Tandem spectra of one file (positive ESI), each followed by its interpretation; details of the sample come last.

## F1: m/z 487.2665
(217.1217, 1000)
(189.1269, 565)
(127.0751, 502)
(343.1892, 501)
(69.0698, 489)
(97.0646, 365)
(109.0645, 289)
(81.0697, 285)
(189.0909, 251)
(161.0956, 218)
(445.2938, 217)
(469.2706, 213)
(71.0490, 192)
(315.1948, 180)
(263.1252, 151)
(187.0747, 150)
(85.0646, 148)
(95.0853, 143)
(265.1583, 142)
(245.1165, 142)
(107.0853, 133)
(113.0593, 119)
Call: Best ion formula, uncertain: C28H39O7+. Confidence 0.63. RT = 4.9 min.
Peaks: 69.0698 = C5H9+; 71.0490 = C4H7O+; 81.0697 = C6H9+; 85.0646 = C5H9O+; 95.0853 = C7H11+; 97.0646 = C6H9O+; 107.0853 = C8H11+; 109.0645 = C7H9O+; 113.0593 = C6H9O2+; 127.0751 = C7H11O2+; 161.0956 = C11H13O+; 187.0747 = C12H11O2+; 189.0909 = C12H13O2+; 189.1269 = C13H17O+; 217.1217 = C14H17O2+; 245.1165 = C15H17O3+; 265.1583 = C19H21O+; 315.1948 = C20H27O3+; 343.1892 = C21H27O4+

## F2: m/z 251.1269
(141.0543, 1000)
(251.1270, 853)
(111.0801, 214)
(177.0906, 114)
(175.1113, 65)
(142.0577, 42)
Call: Ion C14H19O4+, likely [M+H]+ of C14H18O4; structure open. Confidence 0.90. RT = 4.9 min.
Peaks: 111.0801 = C7H11O+; 141.0543 = C7H9O3+; 175.1113 = C12H15O+; 177.0906 = C11H13O2+; 251.1270 = C14H19O4+ precursor

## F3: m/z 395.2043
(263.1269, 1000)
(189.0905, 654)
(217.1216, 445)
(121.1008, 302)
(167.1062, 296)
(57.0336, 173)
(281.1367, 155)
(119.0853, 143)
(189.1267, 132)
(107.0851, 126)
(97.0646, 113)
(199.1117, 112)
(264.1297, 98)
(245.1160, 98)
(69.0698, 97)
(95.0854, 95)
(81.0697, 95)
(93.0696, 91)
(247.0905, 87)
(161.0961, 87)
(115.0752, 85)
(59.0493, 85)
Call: Ion C21H31O7+, likely [M+H]+ of C21H30O7; structure open. A better scan would help confirm this. Confidence 0.78. RT = 4.8 min.
Peaks: 57.0336 = C3H5O+; 59.0493 = C3H7O+; 69.0698 = C5H9+; 81.0697 = C6H9+; 93.0696 = C7H9+; 95.0854 = C7H11+; 97.0646 = C6H9O+; 107.0851 = C8H11+; 115.0752 = C6H11O2+; 119.0853 = C9H11+; 161.0961 = C11H13O+; 167.1062 = C10H15O2+; 189.0905 = C12H13O2+; 189.1267 = C13H17O+; 199.1117 = C14H15O+; 217.1216 = C14H17O2+; 245.1160 = C15H17O3+; 263.1269 = C15H19O4+; 281.1367 = C15H21O5+
Chance of each structure for C21H30O7 [M+H]+: Emerone C, Cc1oc(=O)c2c(c1C)OC1(C)C(C2)C(C)C(C)(O)OC1C(O)C(=O)C(C)C: 28%; none of these: 72%

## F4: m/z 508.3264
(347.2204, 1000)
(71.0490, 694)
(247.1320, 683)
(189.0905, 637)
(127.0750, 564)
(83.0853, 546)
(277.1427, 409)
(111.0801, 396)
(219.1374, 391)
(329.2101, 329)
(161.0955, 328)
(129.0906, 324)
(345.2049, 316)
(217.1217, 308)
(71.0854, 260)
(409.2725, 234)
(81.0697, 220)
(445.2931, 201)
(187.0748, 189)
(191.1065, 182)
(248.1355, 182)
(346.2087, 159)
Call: Ion C28H46NO7+, likely [M+NH4]+ of C28H42O7; structure open. Confidence 0.83. RT = 4.8 min.
Peaks: 71.0490 = C4H7O+; 71.0854 = C5H11+; 81.0697 = C6H9+; 83.0853 = C6H11+; 111.0801 = C7H11O+; 127.0750 = C7H11O2+; 129.0906 = C7H13O2+; 161.0955 = C11H13O+; 187.0748 = C12H11O2+; 189.0905 = C12H13O2+; 191.1065 = C12H15O2+; 217.1217 = C14H17O2+; 219.1374 = C14H19O2+; 247.1320 = C15H19O3+; 277.1427 = C16H21O4+; 329.2101 = C21H29O3+; 345.2049 = C21H29O4+; 347.2204 = C21H31O4+; 409.2725 = C27H37O3+; 445.2931 = C27H41O5+

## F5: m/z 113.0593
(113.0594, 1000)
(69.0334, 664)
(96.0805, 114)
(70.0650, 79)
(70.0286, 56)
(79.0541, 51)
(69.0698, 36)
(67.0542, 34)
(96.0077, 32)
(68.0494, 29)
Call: Low-mass fragments fit 79.0541 C6H7+, 70.0286 C3H4NO+, 69.0698 C5H9+, 69.0334 C4H5O+, 67.0542 C5H7+. No confident formula. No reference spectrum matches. RT = 4.9 min

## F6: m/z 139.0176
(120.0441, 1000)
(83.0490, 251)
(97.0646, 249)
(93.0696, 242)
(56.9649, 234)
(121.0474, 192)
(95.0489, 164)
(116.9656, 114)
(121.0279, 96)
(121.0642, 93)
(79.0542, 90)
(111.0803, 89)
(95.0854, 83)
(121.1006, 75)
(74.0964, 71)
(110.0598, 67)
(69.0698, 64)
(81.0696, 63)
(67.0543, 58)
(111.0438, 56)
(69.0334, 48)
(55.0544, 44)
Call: Reads as calcium adduct ion (CaC4H7N2O+). A better scan would help confirm this. Confidence 0.77. RT = 4.7 min

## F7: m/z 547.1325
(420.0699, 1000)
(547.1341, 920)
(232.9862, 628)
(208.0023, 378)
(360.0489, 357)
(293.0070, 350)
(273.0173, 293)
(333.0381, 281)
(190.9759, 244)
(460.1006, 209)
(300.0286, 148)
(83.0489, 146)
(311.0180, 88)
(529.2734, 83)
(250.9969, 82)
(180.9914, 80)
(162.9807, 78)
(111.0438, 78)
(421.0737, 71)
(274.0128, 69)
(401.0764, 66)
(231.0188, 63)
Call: Low-mass fragments fit 111.0438 C6H7O2+, 83.0489 C5H7O+. Formula candidates: C20H27N4O12S+, score 0.28. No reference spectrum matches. RT = 4.8 min

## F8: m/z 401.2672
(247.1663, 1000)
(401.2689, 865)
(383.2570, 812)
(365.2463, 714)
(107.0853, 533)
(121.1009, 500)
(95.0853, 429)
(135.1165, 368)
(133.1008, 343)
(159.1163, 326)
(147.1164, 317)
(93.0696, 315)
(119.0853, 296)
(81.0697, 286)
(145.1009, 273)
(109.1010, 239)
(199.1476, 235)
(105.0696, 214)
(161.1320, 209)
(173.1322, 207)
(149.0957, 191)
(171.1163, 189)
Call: The ion is C25H37O4+. Confidence 1.00. RT = 4.8 min.
Peaks: 81.0697 = C6H9+; 93.0696 = C7H9+; 95.0853 = C7H11+; 105.0696 = C8H9+; 107.0853 = C8H11+; 109.1010 = C8H13+; 119.0853 = C9H11+; 133.1008 = C10H13+; 135.1165 = C10H15+; 145.1009 = C11H13+; 147.1164 = C11H15+; 149.0957 = C10H13O+; 159.1163 = C12H15+; 161.1320 = C12H17+; 171.1163 = C13H15+; 173.1322 = C13H17+; 199.1476 = C15H19+; 365.2463 = C25H33O2+; 383.2570 = C25H35O3+; 401.2689 = C25H37O4+ precursor

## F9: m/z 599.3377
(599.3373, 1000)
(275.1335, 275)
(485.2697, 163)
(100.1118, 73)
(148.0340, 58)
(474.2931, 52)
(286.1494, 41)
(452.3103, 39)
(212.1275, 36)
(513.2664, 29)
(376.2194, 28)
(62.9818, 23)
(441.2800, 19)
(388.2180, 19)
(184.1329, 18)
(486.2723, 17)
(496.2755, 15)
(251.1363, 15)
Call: Low-mass fragments fit 100.1118 C6H14N+. No confident formula. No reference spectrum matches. RT = 4.8 min

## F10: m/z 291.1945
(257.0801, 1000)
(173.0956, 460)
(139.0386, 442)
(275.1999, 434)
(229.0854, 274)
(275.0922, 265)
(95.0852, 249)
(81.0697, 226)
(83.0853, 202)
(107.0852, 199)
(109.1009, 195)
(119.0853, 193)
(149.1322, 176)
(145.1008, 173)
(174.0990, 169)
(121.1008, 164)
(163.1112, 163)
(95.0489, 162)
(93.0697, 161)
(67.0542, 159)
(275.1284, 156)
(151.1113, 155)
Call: The ion is C18H27O3+. Confidence 0.99. RT = 4.7 min.
Peaks: 67.0542 = C5H7+; 81.0697 = C6H9+; 83.0853 = C6H11+; 93.0697 = C7H9+; 95.0489 = C6H7O+; 95.0852 = C7H11+; 107.0852 = C8H11+; 109.1009 = C8H13+; 119.0853 = C9H11+; 139.0386 = C7H7O3+; 145.1008 = C11H13+; 149.1322 = C11H17+; 151.1113 = C10H15O+; 163.1112 = C11H15O+; 173.0956 = C12H13O+

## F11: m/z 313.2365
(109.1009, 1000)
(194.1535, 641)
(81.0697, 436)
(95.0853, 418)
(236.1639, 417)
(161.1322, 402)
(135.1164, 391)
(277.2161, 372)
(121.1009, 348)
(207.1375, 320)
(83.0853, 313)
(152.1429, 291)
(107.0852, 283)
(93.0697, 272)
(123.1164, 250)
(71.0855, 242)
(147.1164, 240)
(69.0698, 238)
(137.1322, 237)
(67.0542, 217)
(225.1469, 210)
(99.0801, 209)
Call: A weak lead: FA 18:2;O2, C18H32O4, [M+H]+. Confidence 0.60. RT = 4.9 min.
Peaks: 67.0542 = C5H7+; 69.0698 = C5H9+; 71.0855 = C5H11+; 81.0697 = C6H9+; 83.0853 = C6H11+; 93.0697 = C7H9+; 95.0853 = C7H11+; 99.0801 = C6H11O+; 107.0852 = C8H11+; 109.1009 = C8H13+; 123.1164 = C9H15+; 135.1164 = C10H15+; 137.1322 = C10H17+; 147.1164 = C11H15+; 161.1322 = C12H17+; 277.2161 = C18H29O2+

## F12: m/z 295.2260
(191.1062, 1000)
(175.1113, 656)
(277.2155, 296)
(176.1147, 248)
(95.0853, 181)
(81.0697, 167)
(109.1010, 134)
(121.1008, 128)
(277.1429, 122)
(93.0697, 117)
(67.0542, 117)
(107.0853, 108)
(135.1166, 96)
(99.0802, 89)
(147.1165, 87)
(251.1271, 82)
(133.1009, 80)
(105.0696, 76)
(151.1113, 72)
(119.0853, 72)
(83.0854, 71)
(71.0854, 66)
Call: Ion C18H31O3+, likely [M+H]+ of C18H30O3; structure open. Some main peaks are unassigned, so the spectrum may be mixed. RT = 4.9 min

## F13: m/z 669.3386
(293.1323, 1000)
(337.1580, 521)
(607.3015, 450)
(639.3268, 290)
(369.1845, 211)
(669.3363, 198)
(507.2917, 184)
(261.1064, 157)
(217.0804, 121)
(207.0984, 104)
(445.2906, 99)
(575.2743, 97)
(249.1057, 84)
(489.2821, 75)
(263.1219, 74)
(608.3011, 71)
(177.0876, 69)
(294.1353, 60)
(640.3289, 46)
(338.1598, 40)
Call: Best ion formula, uncertain: C24H46N12NaO9+. Confidence 0.68. RT = 4.8 min.
Peaks: 263.1219 = C9H16N6NaO2+; 607.3015 = C22H40N12NaO7+; 639.3268 = C23H44N12NaO8+; 669.3363 = C24H46N12NaO9+ precursor
Chance of each structure for C24H46N12O9 [M+Na]+: COCN(COC)c1nc(NCOCNc2nc(N(COC)COC)nc(N(COC)COC)n2)nc(N(COC)COC)n1: 18%; none of these: 82%

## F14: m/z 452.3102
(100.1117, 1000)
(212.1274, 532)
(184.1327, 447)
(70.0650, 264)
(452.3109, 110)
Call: Best ion formula, uncertain: C24H42N3O5+. Class: Peptidomimetics. Confidence 0.81. RT = 4.8 min.
Peaks: 70.0650 = C4H8N+; 100.1117 = C6H14N+; 184.1327 = C10H18NO2+; 212.1274 = C11H18NO3+; 452.3109 = C24H42N3O5+ precursor

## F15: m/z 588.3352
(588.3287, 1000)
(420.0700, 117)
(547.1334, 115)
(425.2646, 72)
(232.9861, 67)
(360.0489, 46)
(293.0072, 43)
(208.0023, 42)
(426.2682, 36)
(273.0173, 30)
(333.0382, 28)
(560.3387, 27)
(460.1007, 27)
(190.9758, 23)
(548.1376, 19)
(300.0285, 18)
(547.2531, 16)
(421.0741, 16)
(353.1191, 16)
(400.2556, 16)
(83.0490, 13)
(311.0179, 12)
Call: Low-mass fragments fit 83.0490 C5H7O+. No confident formula. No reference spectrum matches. RT = 4.9 min

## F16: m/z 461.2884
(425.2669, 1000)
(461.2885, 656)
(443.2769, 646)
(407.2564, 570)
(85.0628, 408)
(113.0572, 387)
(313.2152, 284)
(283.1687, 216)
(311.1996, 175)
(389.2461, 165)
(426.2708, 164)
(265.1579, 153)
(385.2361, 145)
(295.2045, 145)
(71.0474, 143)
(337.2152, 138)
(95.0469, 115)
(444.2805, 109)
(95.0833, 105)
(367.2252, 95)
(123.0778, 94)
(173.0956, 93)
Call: Ion C27H41O6+, likely [M+H]+ of C27H40O6; structure open. Confidence 0.75. RT = 4.9 min.
Peaks: 173.0956 = C12H13O+; 283.1687 = C19H23O2+; 295.2045 = C21H27O+; 311.1996 = C21H27O2+; 313.2152 = C21H29O2+; 367.2252 = C24H31O3+; 385.2361 = C24H33O4+; 389.2461 = C27H33O2+; 407.2564 = C27H35O3+; 425.2669 = C27H37O4+; 443.2769 = C27H39O5+; 461.2885 = C27H41O6+ precursor

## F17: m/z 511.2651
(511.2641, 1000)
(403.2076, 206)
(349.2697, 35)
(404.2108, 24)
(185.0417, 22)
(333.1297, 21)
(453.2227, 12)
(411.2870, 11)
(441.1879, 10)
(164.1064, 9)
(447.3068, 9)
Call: Ion C28H40NaO7+, likely [M+Na]+ of C28H40O7; structure open. Confidence 0.80. RT = 4.8 min.
Peaks: 185.0417 = C6H10NaO5+; 333.1297 = C16H22NaO6+; 403.2076 = C21H32NaO6+; 441.1879 = C23H30NaO7+; 453.2227 = C25H34NaO6+; 511.2641 = C28H40NaO7+ precursor

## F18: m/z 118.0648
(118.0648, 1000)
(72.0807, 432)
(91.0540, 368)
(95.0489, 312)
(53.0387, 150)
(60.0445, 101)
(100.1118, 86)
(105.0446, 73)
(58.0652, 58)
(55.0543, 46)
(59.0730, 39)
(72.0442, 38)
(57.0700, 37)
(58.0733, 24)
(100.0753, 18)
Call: Best ion formula, uncertain: C8H8N+. RT = 4.8 min

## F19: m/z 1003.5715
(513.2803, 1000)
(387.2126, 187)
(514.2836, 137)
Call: Best ion formula, uncertain: C56H84NaO14+. Confidence 0.67. RT = 4.8 min.
Peaks: 387.2126 = C21H32NaO5+; 513.2803 = C28H42NaO7+

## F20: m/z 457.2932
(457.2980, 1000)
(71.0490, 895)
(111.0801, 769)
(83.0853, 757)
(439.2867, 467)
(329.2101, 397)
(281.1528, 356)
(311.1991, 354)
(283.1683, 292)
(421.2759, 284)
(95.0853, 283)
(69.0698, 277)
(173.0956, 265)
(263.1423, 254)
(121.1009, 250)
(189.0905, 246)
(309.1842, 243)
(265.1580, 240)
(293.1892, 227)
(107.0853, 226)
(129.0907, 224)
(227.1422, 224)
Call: Formula candidates: C28H41O5+, score 0.70. Assuming C28H41O5+: peaks explained: 329.2101 C21H29O3+, 311.1991 C21H27O2+, 309.1842 C21H25O2+, 293.1892 C21H25O+, 283.1683 C19H23O2+, 281.1528 C19H21O2+, 265.1580 C19H21O+, 227.1422 C16H19O+, 189.0905 C12H13O2+, 173.0956 C12H13O+, 129.0907 C7H13O2+, 111.0801 C7H11O+, 107.0853 C8H11+, 95.0853 C7H11+, 83.0853 C6H11+, 71.0490 C4H7O+, 69.0698 C5H9+. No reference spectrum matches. RT = 4.8 min

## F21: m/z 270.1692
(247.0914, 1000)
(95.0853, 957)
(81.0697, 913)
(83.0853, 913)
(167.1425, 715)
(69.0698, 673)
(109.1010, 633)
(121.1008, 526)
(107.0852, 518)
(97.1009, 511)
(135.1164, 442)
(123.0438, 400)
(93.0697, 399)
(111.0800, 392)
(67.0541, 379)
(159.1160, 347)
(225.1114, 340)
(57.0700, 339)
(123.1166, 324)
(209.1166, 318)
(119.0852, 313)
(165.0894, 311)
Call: The ion is C14H24NO4+. Confidence 1.00. RT = 4.8 min.
Peaks: 57.0700 = C4H9+; 67.0541 = C5H7+; 69.0698 = C5H9+; 81.0697 = C6H9+; 83.0853 = C6H11+; 93.0697 = C7H9+; 95.0853 = C7H11+; 97.1009 = C7H13+; 107.0852 = C8H11+; 109.1010 = C8H13+; 111.0800 = C7H11O+; 119.0852 = C9H11+; 123.0438 = C7H7O2+; 123.1166 = C9H15+; 135.1164 = C10H15+; 159.1160 = C12H15+; 167.1425 = C11H19O+; 209.1166 = C12H17O3+; 225.1114 = C12H17O4+

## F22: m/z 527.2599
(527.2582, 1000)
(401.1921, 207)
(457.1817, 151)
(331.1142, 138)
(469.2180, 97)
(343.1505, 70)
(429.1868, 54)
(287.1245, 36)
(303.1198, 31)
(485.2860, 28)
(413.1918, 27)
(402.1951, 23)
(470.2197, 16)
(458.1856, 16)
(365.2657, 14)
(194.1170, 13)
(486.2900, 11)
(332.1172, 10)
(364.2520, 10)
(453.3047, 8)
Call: Best ion formula, uncertain: C28H40NaO8+. Confidence 0.68. RT = 4.9 min.
Peaks: 287.1245 = C15H20NaO4+; 303.1198 = C15H20NaO5+; 331.1142 = C16H20NaO6+; 343.1505 = C18H24NaO5+; 401.1921 = C21H30NaO6+; 413.1918 = C22H30NaO6+; 429.1868 = C22H30NaO7+; 457.1817 = C23H30NaO8+; 469.2180 = C25H34NaO7+; 527.2582 = C28H40NaO8+ precursor

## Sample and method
Organism: Alternaria
Mass spectrometer: Q Exactive
Study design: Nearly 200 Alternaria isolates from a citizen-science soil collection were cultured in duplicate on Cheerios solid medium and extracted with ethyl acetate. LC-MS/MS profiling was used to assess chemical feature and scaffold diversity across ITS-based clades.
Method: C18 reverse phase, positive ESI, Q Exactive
Material: fungal culture extract
Time: 3 weeks
Extract: ethyl acetate
Title: Chemical and Genetic Fungal Diversity
